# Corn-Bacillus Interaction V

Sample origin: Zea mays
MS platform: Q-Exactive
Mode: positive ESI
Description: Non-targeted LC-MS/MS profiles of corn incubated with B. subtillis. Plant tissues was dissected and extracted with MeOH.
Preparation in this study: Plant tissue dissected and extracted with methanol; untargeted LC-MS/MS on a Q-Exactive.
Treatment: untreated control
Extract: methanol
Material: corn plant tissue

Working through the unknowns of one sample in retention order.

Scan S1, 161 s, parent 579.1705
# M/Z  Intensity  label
85.0287  29  C4H5O2+
299.0540  31  C16H11O6+
329.0658  94  C17H13O7+
330.0686  18
353.0655  52  C19H13O7+
379.0812  58
397.0920  100  C21H17O8+ loss of C6H14O6
398.0959  30
415.1030  21  C21H19O9+ loss of C6H12O5
433.1139  48  C21H21O10+ loss of C6H10O4
Call: [M+H]+ of C27H30O14; a weak lead is CC1OC(OC2C(c3c(O)cc4oc(-c5ccc(O)c(O)c5)cc(=O)c4c3O)OC(C)C(O)C2O)C(O)C(O)C1O or something close to it.
Ranked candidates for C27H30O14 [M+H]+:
  11% CC1OC(OC2C(c3c(O)cc4oc(-c5ccc(O)c(O)c5)cc(=O)c4c3O)OC(C)C(O)C2O)C(O)C(O)C1O
  89% something else

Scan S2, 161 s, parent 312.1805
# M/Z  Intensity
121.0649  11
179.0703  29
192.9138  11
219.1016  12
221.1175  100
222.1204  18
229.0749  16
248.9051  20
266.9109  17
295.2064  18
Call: Mass differences fit C3H9NO2 to 221.1175. Small ions: 121.0649 C8H9O+. No formula scored well. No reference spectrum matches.

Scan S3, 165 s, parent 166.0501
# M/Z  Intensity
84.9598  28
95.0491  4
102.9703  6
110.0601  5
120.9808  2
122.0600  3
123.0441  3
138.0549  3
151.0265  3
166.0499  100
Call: The ion is C8H8NO3+. Possibly formed in the source.

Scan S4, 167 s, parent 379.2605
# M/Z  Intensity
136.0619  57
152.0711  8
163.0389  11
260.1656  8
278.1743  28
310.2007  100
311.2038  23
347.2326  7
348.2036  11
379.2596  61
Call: Small ions: 152.0711 C8H10NO2+, 136.0619 C5H6N5+. Commonly read as 136.0619 (protonated adenine), though other structures fit. No formula scored well. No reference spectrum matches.

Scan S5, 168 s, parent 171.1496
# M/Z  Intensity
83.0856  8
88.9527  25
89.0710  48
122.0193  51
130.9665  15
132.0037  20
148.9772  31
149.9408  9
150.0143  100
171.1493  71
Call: Ion formula probably C9H19N2O+. The call may need more than this one scan. Much of the strong signal is not assigned to this ion.

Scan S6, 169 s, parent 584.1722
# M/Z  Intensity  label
110.0601  5  C6H8NO+
122.0616  4
123.0456  3
127.0393  7  C6H7O3+
138.0550  19  C7H8NO2+
145.0497  6  C6H9O4+
166.0500  100  C8H8NO3+
167.0534  9
194.0449  29  C9H8NO4+
195.0484  3
Call: Ion formula probably C24H30N3O14+.

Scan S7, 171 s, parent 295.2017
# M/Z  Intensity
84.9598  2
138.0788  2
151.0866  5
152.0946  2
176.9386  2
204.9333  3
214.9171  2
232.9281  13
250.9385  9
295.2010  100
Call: Ion formula probably C16H27N2O3+. Another ion of the same compound would help confirm this.

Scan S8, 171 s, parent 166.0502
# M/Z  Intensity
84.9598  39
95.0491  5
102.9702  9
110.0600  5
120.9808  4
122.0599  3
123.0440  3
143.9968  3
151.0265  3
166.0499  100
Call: The ion is C8H8NO3+. Possibly formed in the source.

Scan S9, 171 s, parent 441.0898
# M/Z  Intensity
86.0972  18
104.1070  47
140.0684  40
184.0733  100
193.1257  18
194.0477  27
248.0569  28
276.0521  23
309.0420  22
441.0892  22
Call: Small ions: 104.1070 C5H14NO+, 86.0972 C5H12N+. Commonly read as 104.1070 (choline), though other structures fit. No formula scored well. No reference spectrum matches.

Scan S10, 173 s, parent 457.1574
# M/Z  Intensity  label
85.0290  2  C4H5O2+
89.0607  2  C4H9O2+
140.0698  2
166.0501  21  C8H8NO3+
178.0518  3
194.0473  3
232.0734  2
295.1559  10
312.0390  2
457.1577  100  C18H25N4O10+ (precursor)
Call: [M+H]+ of C18H24N4O10, probably COC(=O)C1=CC(N=[N+]=[N-])C(NC(C)=O)C(C(OC(C)=O)C(COC(C)=O)OC(C)=O)O1.
Ranked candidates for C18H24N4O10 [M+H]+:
  70% COC(=O)C1=CC(N=[N+]=[N-])C(NC(C)=O)C(C(OC(C)=O)C(COC(C)=O)OC(C)=O)O1
  30% something else

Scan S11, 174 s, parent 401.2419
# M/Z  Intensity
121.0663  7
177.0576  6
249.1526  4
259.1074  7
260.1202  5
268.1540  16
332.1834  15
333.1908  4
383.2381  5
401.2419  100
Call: No formula scored well. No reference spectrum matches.

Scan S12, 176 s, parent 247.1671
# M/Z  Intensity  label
86.0602  16
121.1015  10
123.1181  4
124.0871  100  C6H10N3+ loss of C6H9N3
125.0906  10
126.0552  8
148.0889  5
189.1301  4
205.1311  9
206.1576  3
Call: Ion formula probably C12H19N6+. A better scan would help confirm this.

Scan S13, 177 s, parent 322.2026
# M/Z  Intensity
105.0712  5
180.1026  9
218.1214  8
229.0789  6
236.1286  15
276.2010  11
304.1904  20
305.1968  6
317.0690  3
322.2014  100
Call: The ion is C18H28NO4+.

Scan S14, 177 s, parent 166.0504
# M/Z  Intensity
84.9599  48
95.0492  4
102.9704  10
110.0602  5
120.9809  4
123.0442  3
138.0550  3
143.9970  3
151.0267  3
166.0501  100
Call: Reads as calcium adduct ion (CaC2H12N3O3+).

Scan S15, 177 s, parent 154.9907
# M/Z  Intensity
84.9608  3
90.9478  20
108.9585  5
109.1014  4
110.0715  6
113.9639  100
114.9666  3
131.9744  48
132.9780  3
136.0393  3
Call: Reads as inorganic or metal-containing ion.

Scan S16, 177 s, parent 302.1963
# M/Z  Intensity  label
100.0404  10
116.0708  100
184.1336  13  C10H18NO2+ loss of C5H10O3
224.1685  8
244.1553  24  C12H22NO4+ loss of C3H6O
252.1638  13
256.1918  17  C14H26NO3+ loss of CH2O2
262.1411  32
284.1859  14  C15H26NO4+ loss of H2O
302.1956  54  C15H28NO5+ (precursor)
Call: Ion formula probably C15H28NO5+. The call may need more than this one scan.

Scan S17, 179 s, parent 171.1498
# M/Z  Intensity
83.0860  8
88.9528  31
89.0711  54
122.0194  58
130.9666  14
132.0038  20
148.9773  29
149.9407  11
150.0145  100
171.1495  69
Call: Ion formula probably C9H19N2O+. The call may need more than this one scan. Much of the strong signal is not assigned to this ion.

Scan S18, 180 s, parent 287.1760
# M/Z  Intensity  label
90.9769  6
158.0843  4  C10H10N2+•
225.1279  7  C16H17O+ loss of CH6N2O
242.0947  4
246.1142  5
253.1224  5
269.1649  30  C17H21N2O+ loss of H2O
270.1685  8
271.1326  5
287.1753  100  C17H23N2O2+ (precursor)
Call: Ion C17H23N2O2+, likely [M+H]+ of C17H22N2O2; structure open.

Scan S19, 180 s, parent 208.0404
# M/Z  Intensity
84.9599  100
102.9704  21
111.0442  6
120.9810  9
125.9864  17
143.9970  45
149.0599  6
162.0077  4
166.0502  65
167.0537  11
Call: Reads as calcium adduct ion (CaC7H10N3O2+). A better scan would help confirm this.

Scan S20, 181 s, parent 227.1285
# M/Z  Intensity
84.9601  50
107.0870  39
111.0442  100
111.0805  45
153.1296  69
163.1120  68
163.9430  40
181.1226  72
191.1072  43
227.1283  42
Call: The ion is C12H19O4+. A better scan would help confirm this.

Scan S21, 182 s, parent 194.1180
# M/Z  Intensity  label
107.0493  4  C7H7O+ loss of C4H9NO
110.0602  7  C6H8NO+ loss of C5H8O
113.9638  14
131.9745  8
135.0442  50  C8H7O2+ loss of C3H9N
136.0476  5
150.0552  10  C8H8NO2+ loss of C3H8
166.0500  11
178.0500  13
194.1177  100  C11H16NO2+ (precursor)
Call: Ion C11H16NO2+, likely [M+H]+ of C11H15NO2; structure open.

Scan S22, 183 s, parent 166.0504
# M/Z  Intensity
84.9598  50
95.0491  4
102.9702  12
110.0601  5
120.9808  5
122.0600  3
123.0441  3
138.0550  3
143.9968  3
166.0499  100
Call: Reads as calcium adduct ion (CaC2H12N3O3+).

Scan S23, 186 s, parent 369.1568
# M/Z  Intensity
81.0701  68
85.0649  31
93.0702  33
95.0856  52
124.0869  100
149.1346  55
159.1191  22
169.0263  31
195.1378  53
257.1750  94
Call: Small ions: 124.0869 C6H10N3+, 95.0856 C7H11+, 93.0702 C7H9+, 85.0649 C5H9O+, 81.0701 C6H9+. No formula scored well. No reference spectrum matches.

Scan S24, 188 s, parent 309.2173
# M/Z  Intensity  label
148.0756  1  C9H10NO+ loss of C8H19NO2
232.1697  3  C15H22NO+ loss of C2H7NO2
259.1801  2  C16H23N2O+ loss of CH6O2
260.1685  5
261.1718  1
277.1908  14  C16H25N2O2+ loss of CH4O
278.1948  3
281.2217  1  C16H29N2O2+ loss of CO
292.1952  1
309.2168  100  C17H29N2O3+ (precursor)
Call: Ion formula probably C17H29N2O3+. A better scan would help confirm this.

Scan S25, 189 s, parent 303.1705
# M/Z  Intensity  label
81.0706  1
84.9603  1
90.9776  3
105.0710  1
107.0863  1
131.0863  1
165.1388  25  C10H17N2+ loss of C7H6O3
166.1422  4
191.0729  3  C14H9N+•
303.1698  100  C17H23N2O3+ (precursor)
Call: Ion C17H23N2O3+, likely [M+H]+ of C17H22N2O3; structure open.

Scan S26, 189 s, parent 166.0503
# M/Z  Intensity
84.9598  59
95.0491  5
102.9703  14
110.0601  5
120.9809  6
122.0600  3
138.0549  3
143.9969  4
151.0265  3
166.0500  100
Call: Reads as calcium adduct ion (CaC2H12N3O3+).

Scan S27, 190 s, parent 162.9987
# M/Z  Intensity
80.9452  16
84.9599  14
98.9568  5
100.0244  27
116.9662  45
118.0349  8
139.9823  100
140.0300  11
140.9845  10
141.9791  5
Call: Reads as inorganic or metal-containing ion.

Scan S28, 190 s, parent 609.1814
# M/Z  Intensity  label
85.0294  25  C4H5O2+
299.0552  79  C16H11O6+
329.0648  26  C17H13O7+
339.0858  47  C19H15O6+
367.0821  31  C20H15O7+
395.0761  100
413.0865  75  C21H17O9+ loss of C7H16O6
414.0984  24
431.0976  60  C21H19O10+ loss of C7H14O5
432.1024  22
Call: Ion C28H33O15+, likely [M+H]+ of C28H32O15; structure open. A better scan would help confirm this.

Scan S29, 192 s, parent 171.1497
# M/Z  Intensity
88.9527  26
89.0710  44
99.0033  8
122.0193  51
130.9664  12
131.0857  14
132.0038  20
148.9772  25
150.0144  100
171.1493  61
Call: Ion formula probably C9H19N2O+. The call may need more than this one scan. Much of the strong signal is not assigned to this ion.

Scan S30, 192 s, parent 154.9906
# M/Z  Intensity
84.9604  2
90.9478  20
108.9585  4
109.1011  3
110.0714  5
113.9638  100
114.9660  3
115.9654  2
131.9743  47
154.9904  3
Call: Reads as inorganic or metal-containing ion.

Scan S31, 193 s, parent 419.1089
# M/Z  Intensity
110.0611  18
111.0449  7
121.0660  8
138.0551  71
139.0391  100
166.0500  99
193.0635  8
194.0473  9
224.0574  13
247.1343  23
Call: Small ions: 139.0391 C7H7O3+, 138.0551 C7H8NO2+, 111.0449 C6H7O2+. No formula scored well. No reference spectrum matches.

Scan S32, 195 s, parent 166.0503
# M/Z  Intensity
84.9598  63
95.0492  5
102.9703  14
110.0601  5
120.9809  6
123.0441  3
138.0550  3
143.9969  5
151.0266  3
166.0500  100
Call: Reads as calcium adduct ion (CaC2H12N3O3+).

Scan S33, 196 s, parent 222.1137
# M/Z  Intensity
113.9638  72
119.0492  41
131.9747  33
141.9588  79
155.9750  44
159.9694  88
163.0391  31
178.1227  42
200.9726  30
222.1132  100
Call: The ion is C12H16NO3+. A better scan would help confirm this. Much of the strong signal is not assigned to this ion.

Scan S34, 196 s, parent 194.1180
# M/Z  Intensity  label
110.0602  7  C6H8NO+ loss of C5H8O
113.9638  14
131.9744  8
135.0442  48  C8H7O2+ loss of C3H9N
136.0476  5
150.0551  9  C8H8NO2+ loss of C3H8
153.0912  5  C9H13O2+ loss of C2H3N
166.0500  8
178.0500  12
194.1177  100  C11H16NO2+ (precursor)
Call: Ion C11H16NO2+, likely [M+H]+ of C11H15NO2; structure open.
